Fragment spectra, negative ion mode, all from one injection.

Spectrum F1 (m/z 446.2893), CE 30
strong (>30%): 74.0231 [C2H4NO2-] 446.2892 [C26H40NO5- (precursor)]
weak (<5%): 402.3000 [C25H40NO3- loss of CO2]
Interpretation: Ion formula probably C26H40NO5-. Confidence 0.62. RT = 3.7 min.
Chance of each structure for C26H41NO5 [M-H]-: 7-oxo-glycolithocholate, CC(CCC(=O)NCC(=O)O)C1CCC2C3C(=O)CC4CC(O)CCC4(C)C3CCC12C: 21%; CC(CCC(=O)NCC(=O)O)C1CCC2C3CCC4CC(=O)CCC4(C)C3CC(O)C12C (in silico): 4%; other: 75%

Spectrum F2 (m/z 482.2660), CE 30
strong (>30%): 74.0231 [C2H4NO2-] 446.2892 [C26H40NO5- loss of HCl]
Interpretation: Ion formula probably C26H41ClNO5-. Class: Steroids and steroid derivatives. Confidence 0.59. RT = 3.7 min.
Chance of each structure for C26H41NO5 [M+Cl]-: 7-oxo-glycolithocholate, CC(CCC(=O)NCC(=O)O)C1CCC2C3C(=O)CC4CC(O)CCC4(C)C3CCC12C: 30%; other: 70%

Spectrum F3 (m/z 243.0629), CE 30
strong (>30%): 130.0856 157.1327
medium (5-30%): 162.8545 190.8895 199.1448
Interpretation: Ion formula probably C8H16ClO6-. Another ion of the same compound would help confirm this. RT = 3.6 min

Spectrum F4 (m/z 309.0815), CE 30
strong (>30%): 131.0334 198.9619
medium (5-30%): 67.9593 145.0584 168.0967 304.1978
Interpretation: The ion is C11H17O10-. A better scan would help confirm this. Some main peaks are unassigned, so the spectrum may be mixed. RT = 3.6 min

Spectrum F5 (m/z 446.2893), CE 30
strong (>30%): 74.0231 [C2H4NO2-] 446.2892 [C26H40NO5- (precursor)]
weak (<5%): 402.2986 [C25H40NO3- loss of CO2]
Interpretation: Ion formula probably C26H40NO5-. Confidence 0.62. RT = 3.6 min.
Chance of each structure for C26H41NO5 [M-H]-: 7-oxo-glycolithocholate, CC(CCC(=O)NCC(=O)O)C1CCC2C3C(=O)CC4CC(O)CCC4(C)C3CCC12C: 21%; CC(CCC(=O)NCC(=O)O)C1CCC2C3CCC4CC(=O)CCC4(C)C3CC(O)C12C (in silico): 4%; other: 75%

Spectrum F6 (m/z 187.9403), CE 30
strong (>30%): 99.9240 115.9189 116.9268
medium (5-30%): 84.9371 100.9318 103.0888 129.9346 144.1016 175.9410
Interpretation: Likely inorganic or metal-containing ion. Confidence 0.80. RT = 3.7 min

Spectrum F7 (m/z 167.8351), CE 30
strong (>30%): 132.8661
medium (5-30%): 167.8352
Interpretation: Likely inorganic or metal-containing ion. Confidence 0.65. RT = 3.6 min

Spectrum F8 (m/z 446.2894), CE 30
strong (>30%): 74.0231 [C2H4NO2-] 446.2893 [C26H40NO5- (precursor)]
weak (<5%): 402.2993 [C25H40NO3- loss of CO2]
Interpretation: Likely formula C26H41NO5 ([M-H]-, ion C26H40NO5-). Class: Steroids and steroid derivatives. Confidence 0.80. RT = 3.5 min

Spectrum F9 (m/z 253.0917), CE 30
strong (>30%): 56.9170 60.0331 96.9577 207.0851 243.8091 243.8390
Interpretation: Ion formula probably C9H17O8-. Some main peaks are unassigned, so the spectrum may be mixed. RT = 3.7 min

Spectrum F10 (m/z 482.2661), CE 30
strong (>30%): 446.2886 [C26H40NO5- loss of HCl]
medium (5-30%): 74.0231 [C2H4NO2-] 270.1133 446.3534
Interpretation: Ion formula probably C26H41ClNO5-. Confidence 0.76. RT = 3.6 min.
Chance of each structure for C26H41NO5 [M+Cl]-: 7-oxo-glycolithocholate, CC(CCC(=O)NCC(=O)O)C1CCC2C3C(=O)CC4CC(O)CCC4(C)C3CCC12C: 18%; other: 82%

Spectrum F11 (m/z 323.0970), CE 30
strong (>30%): 277.0918 [C11H17O8- loss of CH2O2]
medium (5-30%): 86.9999 131.0333 [C5H7O4- loss of C7H12O6] 144.9549 186.9641
Interpretation: Ion formula probably C12H19O10-. Confidence 0.59. RT = 3.5 min

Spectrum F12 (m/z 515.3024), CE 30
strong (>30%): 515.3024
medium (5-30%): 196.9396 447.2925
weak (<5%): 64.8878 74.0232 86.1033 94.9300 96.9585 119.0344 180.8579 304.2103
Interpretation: The ion is C27H47O7S-. A better scan would help confirm this. RT = 3.6 min

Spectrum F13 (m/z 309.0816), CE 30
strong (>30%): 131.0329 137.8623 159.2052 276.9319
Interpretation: The ion is C11H17O10-. A better scan would help confirm this. Some main peaks are unassigned, so the spectrum may be mixed. RT = 3.5 min

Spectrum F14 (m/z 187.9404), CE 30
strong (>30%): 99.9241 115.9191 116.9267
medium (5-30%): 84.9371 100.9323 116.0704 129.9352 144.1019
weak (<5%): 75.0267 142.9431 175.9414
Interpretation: Likely inorganic or metal-containing ion. Confidence 0.80. RT = 3.4 min

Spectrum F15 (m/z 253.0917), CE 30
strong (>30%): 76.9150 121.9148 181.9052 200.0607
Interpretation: Ion formula probably C9H17O8-. A better scan would help confirm this. Some main peaks are unassigned, so the spectrum may be mixed. RT = 3.7 min

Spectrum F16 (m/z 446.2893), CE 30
strong (>30%): 74.0231 [C2H4NO2-] 446.2892 [C26H40NO5- (precursor)]
weak (<5%): 402.2994 [C25H40NO3- loss of CO2]
Interpretation: Ion formula probably C26H40NO5-. Confidence 0.62. RT = 3.6 min.
Chance of each structure for C26H41NO5 [M-H]-: 7-oxo-glycolithocholate, CC(CCC(=O)NCC(=O)O)C1CCC2C3C(=O)CC4CC(O)CCC4(C)C3CCC12C: 21%; CC(CCC(=O)NCC(=O)O)C1CCC2C3CCC4CC(=O)CCC4(C)C3CC(O)C12C (in silico): 4%; other: 75%

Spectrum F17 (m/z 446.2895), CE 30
strong (>30%): 74.0231 [C2H4NO2-] 446.2888 [C26H40NO5- (precursor)]
weak (<5%): 198.8977 198.9190
Interpretation: Likely formula C26H41NO5 ([M-H]-, ion C26H40NO5-). A better scan would help confirm this. Confidence 0.82. RT = 3.5 min

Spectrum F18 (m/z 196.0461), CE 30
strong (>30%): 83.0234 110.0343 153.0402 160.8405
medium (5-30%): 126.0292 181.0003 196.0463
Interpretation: Precursor loses HNCO to 153.0402. Candidate ion formulas, none certain: C6H6N5O3- 0.76. If right, neutral C6H7N5O3, [M-H]-. Assuming C6H6N5O3-: fragments: 153.0402 C5H5N4O2-, 126.0292 C4H4N3O2-, 110.0343 C4H4N3O-, 83.0234 C3H3N2O-. RT = 3.5 min

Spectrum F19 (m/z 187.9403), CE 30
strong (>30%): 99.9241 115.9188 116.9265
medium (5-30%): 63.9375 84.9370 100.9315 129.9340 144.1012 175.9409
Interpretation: Likely inorganic or metal-containing ion. Confidence 0.80. RT = 3.8 min

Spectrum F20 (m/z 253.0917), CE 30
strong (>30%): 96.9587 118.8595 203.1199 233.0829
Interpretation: Ion formula probably C9H17O8-. A better scan would help confirm this. RT = 3.6 min

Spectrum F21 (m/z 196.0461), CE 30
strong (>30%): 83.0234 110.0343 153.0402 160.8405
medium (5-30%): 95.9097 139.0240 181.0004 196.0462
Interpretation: Precursor loses HNCO to 153.0402. Fragments with one fitting formula: 83.0234 C3H3N2O-. RT = 3.5 min

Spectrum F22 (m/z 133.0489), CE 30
strong (>30%): 82.0286 87.0435 [C4H7O2- loss of CH2O2]
Interpretation: Ion formula probably C5H9O4-. A better scan would help confirm this. Confidence 0.86. The spectrum may be mixed. RT = 3.7 min

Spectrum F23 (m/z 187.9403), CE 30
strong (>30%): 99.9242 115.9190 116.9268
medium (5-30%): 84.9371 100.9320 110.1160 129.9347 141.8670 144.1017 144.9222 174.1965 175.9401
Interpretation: Likely inorganic or metal-containing ion. Confidence 0.80. RT = 3.6 min

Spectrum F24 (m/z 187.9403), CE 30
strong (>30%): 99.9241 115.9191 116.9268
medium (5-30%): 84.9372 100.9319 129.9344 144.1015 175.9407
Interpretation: Likely inorganic or metal-containing ion. Confidence 0.80. RT = 3.7 min

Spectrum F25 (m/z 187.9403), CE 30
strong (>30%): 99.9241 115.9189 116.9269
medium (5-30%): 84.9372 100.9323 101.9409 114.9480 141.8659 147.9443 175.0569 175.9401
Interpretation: Likely inorganic or metal-containing ion. Confidence 0.80. RT = 3.6 min

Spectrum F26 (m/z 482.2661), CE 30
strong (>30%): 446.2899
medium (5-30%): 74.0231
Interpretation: Ion formula probably C26H41ClNO5-. RT = 3.7 min

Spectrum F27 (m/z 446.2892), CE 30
strong (>30%): 74.0231 [C2H4NO2-] 446.2892 [C26H40NO5- (precursor)]
weak (<5%): 402.2996 [C25H40NO3- loss of CO2]
Interpretation: Ion formula probably C26H40NO5-. Confidence 0.62. RT = 3.7 min.
Chance of each structure for C26H41NO5 [M-H]-: 7-oxo-glycolithocholate, CC(CCC(=O)NCC(=O)O)C1CCC2C3C(=O)CC4CC(O)CCC4(C)C3CCC12C: 21%; CC(CCC(=O)NCC(=O)O)C1CCC2C3CCC4CC(=O)CCC4(C)C3CC(O)C12C (in silico): 4%; other: 75%

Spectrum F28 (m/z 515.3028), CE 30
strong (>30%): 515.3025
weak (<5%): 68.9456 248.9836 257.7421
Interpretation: The ion is C27H47O7S-. A better scan would help confirm this. RT = 3.5 min

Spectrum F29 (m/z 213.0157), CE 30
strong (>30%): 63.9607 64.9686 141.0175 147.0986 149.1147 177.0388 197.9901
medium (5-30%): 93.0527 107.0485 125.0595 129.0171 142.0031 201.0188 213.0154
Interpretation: The ion is C6H10ClO6-. A better scan would help confirm this. The spectrum may be mixed. RT = 3.5 min

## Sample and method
Instrument: Thermo Q Exactive Plus Orbitrap
Preparation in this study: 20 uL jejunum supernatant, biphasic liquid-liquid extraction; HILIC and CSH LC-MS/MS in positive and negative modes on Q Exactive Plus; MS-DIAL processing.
This injection: method: HILIC, negative mode; run type: pooled QC; material: Jejunum
Study: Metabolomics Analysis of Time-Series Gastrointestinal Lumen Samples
